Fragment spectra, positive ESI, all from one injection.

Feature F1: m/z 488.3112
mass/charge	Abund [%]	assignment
176.9922	21	C3H7NaO5P+
195.0029	4	C3H9NaO6P+
427.2585	6	C21H41NaO5P+ (loss of C2H7NO)
445.2687	100	C21H43NaO6P+ (loss of C2H5N)
488.3108	7	C23H48NNaO6P+ (precursor)
Likely the lipid LPE O-18:1 (C23H48NO6P, [M+Na]+). Confidence 0.72. Retention 20.8 min.

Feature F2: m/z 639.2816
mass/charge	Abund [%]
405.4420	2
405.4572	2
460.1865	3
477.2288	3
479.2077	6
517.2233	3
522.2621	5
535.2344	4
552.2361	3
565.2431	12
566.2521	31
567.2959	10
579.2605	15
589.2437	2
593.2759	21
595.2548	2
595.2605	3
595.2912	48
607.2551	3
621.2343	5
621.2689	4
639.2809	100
Candidate ion formulas, none certain: C35H43O11+ 0.86. If right, neutral C35H42O11, [M+H]+. Under C35H43O11+: fragment formulas: 621.2689 C35H41O10+, 607.2551 C34H39O10+, 595.2912 C34H43O9+, 595.2548 C33H39O10+, 593.2759 C34H41O9+, 589.2437 C34H37O9+, 579.2605 C33H39O9+, 567.2959 C33H43O8+, 565.2431 C32H37O9+, 535.2344 C31H35O8+, 517.2233 C31H33O7+, 479.2077 C28H31O7+, 477.2288 C29H33O6+. Losses from the precursor: CO2 to 595.2912, CH2O2 to 593.2759, C2H4O2 to 579.2605. Retention 20.8 min.

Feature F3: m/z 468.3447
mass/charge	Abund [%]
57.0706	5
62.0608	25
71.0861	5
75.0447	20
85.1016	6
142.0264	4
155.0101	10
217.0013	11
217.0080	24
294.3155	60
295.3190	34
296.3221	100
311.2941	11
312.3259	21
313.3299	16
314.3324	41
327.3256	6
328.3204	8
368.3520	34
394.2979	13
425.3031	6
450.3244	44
Ion formula probably C23H51NO6P+. This scan alone may not settle the call. Retention 20.8 min.

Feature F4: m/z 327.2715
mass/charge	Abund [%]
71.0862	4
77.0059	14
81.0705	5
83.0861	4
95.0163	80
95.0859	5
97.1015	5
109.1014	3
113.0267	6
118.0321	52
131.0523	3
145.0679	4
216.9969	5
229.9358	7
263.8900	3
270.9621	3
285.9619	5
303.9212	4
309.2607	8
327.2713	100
Losses from the precursor: H2O to 309.2607. Low-mass fragments fit 97.1015 C7H13+, 95.0859 C7H11+, 83.0861 C6H11+, 81.0705 C6H9+. Retention 20.8 min.

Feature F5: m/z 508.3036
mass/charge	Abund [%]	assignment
88.0398	100	C3H6NO2+
155.0103	36	C3H8O5P+
267.2679	5	C18H35O+
421.2707	4	C21H42O6P+ (loss of C3H5NO2)
Ion formula probably C24H47NO8P+. Class: Glycerophospholipids. Confidence 0.81. Retention 20.8 min.

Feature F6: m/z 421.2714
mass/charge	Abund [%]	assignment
57.0707	8	C4H9+
71.0862	12	C5H11+
81.0705	8	C6H9+
83.0861	7	C6H11+
85.1017	9	C6H13+
95.0860	13	C7H11+
97.1016	9	C7H13+
98.9845	7	H4O4P+
109.1014	9	C8H13+
123.1170	5	C9H15+
155.0103	100	C3H8O5P+
341.2660	7
Ion formula probably C21H42O6P+. Confidence 0.74. Retention 20.8 min.
Chance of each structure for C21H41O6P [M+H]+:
  CPA(18:0/0:0), CCCCCCCCCCCCCCCCCC(=O)OCC1COP(=O)(O)O1 0.41
  other 0.59

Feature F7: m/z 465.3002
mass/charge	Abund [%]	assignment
109.1014	100	C8H13+
127.1120	18	C8H15O+
147.0801	4	C10H11O+
157.1010	5	C12H13+
294.3155	17
295.1692	5	C20H23O2+ (loss of C10H18O2)
312.3258	5
385.2921	36
465.2984	6	C30H41O4+ (precursor)
Ion formula probably C30H41O4+. Confidence 0.81. Retention 20.8 min.
Chance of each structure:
  CC(C=O)=CC=CC(C)=CC=CC=C(C)C=CC=C(C)C(=O)CC12OC1(C)CC(O)CC2(C)C as [M+H]+ 0.09
  CC(C=CC=C(C)C=CC1(O)C(C)(C)CC(O)CC1(C)O)=CC=CC=C(C)C=CC=C(C)C(=O)O as [M+H-H2O]+ 0.03
  other 0.88

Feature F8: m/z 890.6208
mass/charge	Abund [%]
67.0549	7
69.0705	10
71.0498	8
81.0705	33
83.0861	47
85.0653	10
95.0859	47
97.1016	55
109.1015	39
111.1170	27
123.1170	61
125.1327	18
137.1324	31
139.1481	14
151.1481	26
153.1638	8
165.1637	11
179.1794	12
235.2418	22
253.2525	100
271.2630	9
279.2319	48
Low-mass fragments fit 165.1637 C12H21+, 153.1638 C11H21+, 151.1481 C11H19+, 139.1481 C10H19+, 137.1324 C10H17+, 125.1327 C9H17+, 123.1170 C9H15+, 111.1170 C8H15+, 109.1015 C8H13+, 97.1016 C7H13+, 95.0859 C7H11+, 85.0653 C5H9O+, 83.0861 C6H11+, 81.0705 C6H9+, 71.0498 C4H7O+, 69.0705 C5H9+, 67.0549 C5H7+. Retention 20.9 min.

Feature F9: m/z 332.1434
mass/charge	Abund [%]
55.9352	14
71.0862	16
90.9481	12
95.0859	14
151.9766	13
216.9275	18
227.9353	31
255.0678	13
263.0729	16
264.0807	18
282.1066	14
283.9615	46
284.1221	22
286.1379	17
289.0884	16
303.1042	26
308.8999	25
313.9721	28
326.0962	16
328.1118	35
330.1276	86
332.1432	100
Losses from the precursor: CH2O2 to 286.1379, C5H8 to 264.0807. Low-mass fragments fit 95.0859 C7H11+, 71.0862 C5H11+. Retention 20.9 min.

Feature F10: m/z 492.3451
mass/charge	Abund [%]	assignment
218.0117	12
320.2563	5
320.3310	100	C22H42N+ (loss of C3H9O6P)
338.3415	58	C22H44NO+ (loss of C3H7O5P)
418.3073	10	C22H45NO4P+ (loss of C3H6O2)
474.3339	26	C25H49NO5P+ (loss of H2O)
492.3444	27	C25H51NO6P+ (precursor)
Likely the lipid LPE O-20:2 (C25H50NO6P, [M+H]+). Confidence 0.89. Retention 20.9 min.

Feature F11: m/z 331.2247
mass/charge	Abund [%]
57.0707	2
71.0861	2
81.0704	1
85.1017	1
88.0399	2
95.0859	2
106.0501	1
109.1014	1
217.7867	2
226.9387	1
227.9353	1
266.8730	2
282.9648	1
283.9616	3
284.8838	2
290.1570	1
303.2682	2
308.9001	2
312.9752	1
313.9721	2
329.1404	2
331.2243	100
The ion is C19H32NaO3+. Another ion of the same compound would help confirm this. Retention 21.0 min.

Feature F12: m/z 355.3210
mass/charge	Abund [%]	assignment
57.0707	6	C4H9+
71.0862	7	C5H11+
81.0705	3	C6H9+
83.0861	2	C6H11+
85.1018	6	C6H13+
91.0578	2
95.0163	2
95.0860	5	C7H11+
97.1015	3	C7H13+
109.1014	3	C8H13+
111.1171	1	C8H15+
114.0735	1
118.0321	2
123.1170	2	C9H15+
276.8737	1
285.0096	3
290.8892	1
308.8999	13
309.2981	2
326.9104	1
331.9157	3
355.3205	100	C22H43O3+ (precursor)
The ion is C22H43O3+. Class: Glycerolipids. Confidence 1.00. Retention 21.0 min.

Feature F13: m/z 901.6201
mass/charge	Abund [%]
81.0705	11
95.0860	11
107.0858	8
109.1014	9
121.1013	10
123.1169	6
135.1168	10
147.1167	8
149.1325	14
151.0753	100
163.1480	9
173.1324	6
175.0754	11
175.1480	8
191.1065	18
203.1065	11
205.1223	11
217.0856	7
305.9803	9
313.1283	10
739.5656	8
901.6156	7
Low-mass fragments fit 173.1324 C13H17+, 163.1480 C12H19+, 149.1325 C11H17+, 147.1167 C11H15+, 135.1168 C10H15+, 123.1169 C9H15+, 121.1013 C9H13+, 109.1014 C8H13+, 107.0858 C8H11+, 95.0860 C7H11+, 81.0705 C6H9+. Retention 21.1 min.

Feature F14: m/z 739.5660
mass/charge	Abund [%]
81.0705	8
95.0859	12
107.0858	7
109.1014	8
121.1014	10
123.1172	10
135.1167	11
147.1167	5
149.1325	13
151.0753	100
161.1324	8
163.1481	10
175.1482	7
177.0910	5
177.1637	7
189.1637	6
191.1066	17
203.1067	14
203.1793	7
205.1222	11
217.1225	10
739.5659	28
Candidate ion formulas, none certain: C50H75O4+ 0.48. Low-mass fragments fit 163.1481 C12H19+, 161.1324 C12H17+, 149.1325 C11H17+, 147.1167 C11H15+, 135.1167 C10H15+, 123.1172 C9H15+, 121.1014 C9H13+, 109.1014 C8H13+, 107.0858 C8H11+, 95.0859 C7H11+, 81.0705 C6H9+. Retention 21.1 min.

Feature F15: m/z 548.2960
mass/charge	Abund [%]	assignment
104.1073	15	C5H14NO+
120.9662	9
184.0733	33
195.0027	6	C3H9NaO6P+
207.9980	40	C3H8NNaO6P+
341.3049	42	C21H41O3+
381.2971	5	C21H42NaO4+ (loss of C3H6NO5P)
443.2530	33	C21H41NaO6P+ (loss of C3H7NO3)
461.2635	100	C21H43NaO7P+ (loss of C3H5NO2)
530.5295	21
548.2958	22	C24H48NNaO9P+ (precursor)
Likely the lipid LPS 18:0 (C24H48NO9P, [M+Na]+). Confidence 0.89. Retention 21.1 min.

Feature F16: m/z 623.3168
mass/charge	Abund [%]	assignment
57.0706	5	C4H9+
95.0858	10	C7H11+
176.9924	13	C3H7NaO5P+
201.0867	5
203.0524	16	C6H12NaO6+
265.0083	36	C6H11NaO8P+
283.0188	95	C6H13NaO9P+
285.9619	31
324.0457	6
326.9882	15
341.3048	81	C21H41O3+
357.0551	9	C9H19NaO11P+
381.2973	14	C21H42NaO4+
405.2785	5
405.2915	5
443.2529	92	C21H41NaO6P+ (loss of C6H12O6)
461.2628	19	C21H43NaO7P+ (loss of C6H10O5)
545.2174	5
595.2560	5
605.2398	6
605.3058	16	C27H51NaO11P+ (loss of H2O)
623.3168	100	C27H53NaO12P+ (precursor)
Likely the lipid LPI 18:0 (C27H53O12P, [M+Na]+). Confidence 0.71. Retention 21.1 min.

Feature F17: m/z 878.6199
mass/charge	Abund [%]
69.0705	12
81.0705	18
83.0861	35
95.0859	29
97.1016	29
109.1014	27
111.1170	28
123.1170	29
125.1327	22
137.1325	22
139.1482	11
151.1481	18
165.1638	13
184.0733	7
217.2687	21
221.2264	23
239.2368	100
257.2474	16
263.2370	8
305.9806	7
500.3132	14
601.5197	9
Low-mass fragments fit 165.1638 C12H21+, 151.1481 C11H19+, 139.1482 C10H19+, 137.1325 C10H17+, 125.1327 C9H17+, 123.1170 C9H15+, 111.1170 C8H15+, 109.1014 C8H13+, 97.1016 C7H13+, 95.0859 C7H11+, 83.0861 C6H11+, 81.0705 C6H9+, 69.0705 C5H9+. Retention 21.1 min.

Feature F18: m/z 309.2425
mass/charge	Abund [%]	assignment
71.0862	15	C5H11+
81.0705	18	C6H9+
93.0703	12	C7H9+
95.0859	12	C7H11+
99.0808	33	C6H11O+
107.0857	11	C8H11+
109.1014	10	C8H13+
121.1013	14	C9H13+ (loss of C10H20O3)
125.0962	11	C8H13O+ (loss of C11H20O2)
133.1013	10	C10H13+ (loss of C9H20O3)
135.1168	20	C10H15+ (loss of C9H18O3)
147.1167	13	C11H15+ (loss of C8H18O3)
149.1324	13	C11H17+ (loss of C8H16O3)
151.1117	45	C10H15O+ (loss of C9H18O2)
161.1324	15	C12H17+ (loss of C7H16O3)
179.1430	31	C12H19O+ (loss of C7H14O2)
231.2107	12	C17H27+ (loss of C2H6O3)
259.2055	10	C18H27O+ (loss of CH6O2)
268.2632	11
268.9781	11
277.2162	100	C18H29O2+ (loss of CH4O)
309.2423	11	C19H33O3+ (precursor)
Likely the lipid FA 18:3;O methyl ester (C19H32O3, [M+H]+). Confidence 0.73. Retention 21.1 min.

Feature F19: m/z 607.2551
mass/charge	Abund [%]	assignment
66.9861	2
67.0961	2
69.0909	2
95.0859	3	C7H11+
144.0954	2
163.1640	2
221.9204	2
276.7346	3
299.2605	2
322.8405	2
323.9098	2
382.6687	2
404.3633	2
445.1171	2
447.3108	2
507.3734	2
519.2388	4	C32H31N4O3+ (loss of C3H4O3)
547.2332	19	C33H31N4O4+ (loss of C2H4O2)
548.2646	9
556.6953	2
579.2596	16	C34H35N4O5+ (loss of CO)
607.2548	100	C35H35N4O6+ (precursor)
Ion formula probably C35H35N4O6+. This spectrum alone may not be enough to confirm it. Confidence 0.61. Retention 21.1 min.

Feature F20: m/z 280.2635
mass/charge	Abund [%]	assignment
69.0706	11	C5H9+
81.0705	24	C6H9+ (loss of C12H25NO)
83.0861	20	C6H11+ (loss of C12H23NO)
95.0860	30	C7H11+ (loss of C11H23NO)
97.1016	17	C7H13+ (loss of C11H21NO)
109.1014	29	C8H13+ (loss of C10H21NO)
114.0916	12	C6H12NO+ (loss of C12H22)
121.1014	12	C9H13+ (loss of C9H21NO)
123.1170	21	C9H15+ (loss of C9H19NO)
133.1012	12	C10H13+ (loss of C8H21NO)
135.1169	13	C10H15+ (loss of C8H19NO)
147.1168	13	C11H15+ (loss of C7H19NO)
149.1325	16	C11H17+ (loss of C7H17NO)
151.1481	13	C11H19+ (loss of C7H15NO)
161.1324	13
163.1480	15	C12H19+ (loss of C6H15NO)
165.1637	16	C12H21+ (loss of C6H13NO)
175.1481	13
179.1794	13	C13H23+ (loss of C5H11NO)
245.2263	67	C18H29+ (loss of H2O + NH3)
263.2369	97	C18H31O+ (loss of NH3)
280.2634	100	C18H34NO+ (precursor)
Likely the lipid FA 18:2 amide (C18H33NO, [M+H]+). Confidence 0.72. Retention 21.1 min.

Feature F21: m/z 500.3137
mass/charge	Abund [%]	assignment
71.0736	2
86.0970	26	C5H12N+
125.0000	4	C2H6O4P+
163.0155	6	C5H8O4P+
181.0258	2	C5H10O5P+
184.0733	3	C5H15NO4P+
405.6719	1
405.6860	1
441.2399	16	C23H38O6P+ (loss of C3H9N)
500.3132	100	C26H47NO6P+ (precursor)
Tentatively the lipid LPC 18:3 (C26H48NO7P, [M+H-H2O]+). Confidence 0.64. Retention 21.1 min.

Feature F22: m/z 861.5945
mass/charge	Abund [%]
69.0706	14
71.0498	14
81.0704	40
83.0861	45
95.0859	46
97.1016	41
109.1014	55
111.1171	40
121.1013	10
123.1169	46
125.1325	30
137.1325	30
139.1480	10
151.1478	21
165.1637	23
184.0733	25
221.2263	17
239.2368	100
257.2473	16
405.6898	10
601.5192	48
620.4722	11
Low-mass fragments fit 165.1637 C12H21+, 151.1478 C11H19+, 139.1480 C10H19+, 137.1325 C10H17+, 125.1325 C9H17+, 123.1169 C9H15+, 121.1013 C9H13+, 111.1171 C8H15+, 109.1014 C8H13+, 97.1016 C7H13+, 95.0859 C7H11+, 83.0861 C6H11+, 81.0704 C6H9+, 71.0498 C4H7O+, 69.0706 C5H9+. Retention 21.2 min.

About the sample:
Organism: Euploea core
Acquired on: Q Exactive
Study design: Untargeted metabolomics of a gut segment (midgut, MG1) from the butterfly Euploea core.
Data set: Euploeacore ECMG1gutsegment untargeted mzxml
